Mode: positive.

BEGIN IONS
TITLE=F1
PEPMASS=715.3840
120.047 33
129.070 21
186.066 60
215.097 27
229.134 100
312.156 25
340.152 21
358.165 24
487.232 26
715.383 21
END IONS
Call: No confident match or formula. Retention time: 225 s.

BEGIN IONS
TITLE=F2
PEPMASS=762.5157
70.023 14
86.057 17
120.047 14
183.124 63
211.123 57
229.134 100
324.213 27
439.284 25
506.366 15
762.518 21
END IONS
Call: Not annotated. Retention time: 224 s.

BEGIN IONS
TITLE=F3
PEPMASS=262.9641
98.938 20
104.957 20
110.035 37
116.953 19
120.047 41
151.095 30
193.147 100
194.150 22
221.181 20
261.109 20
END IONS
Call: No confident match or formula. Retention time: 253 s.

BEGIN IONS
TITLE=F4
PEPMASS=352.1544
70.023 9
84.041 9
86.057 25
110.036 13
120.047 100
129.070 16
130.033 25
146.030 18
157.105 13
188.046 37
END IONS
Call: Tentative formulas, best first: C13H26N3O6S+ (65% of fragment height). Retention time: 174 s.

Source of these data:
Organism: Paenibacillus
Acquired on: impact HD
Medium: Nutrient Broth
Material: bacterial culture extract
Time: 96 h
Treatment: coffee extract
Dataset: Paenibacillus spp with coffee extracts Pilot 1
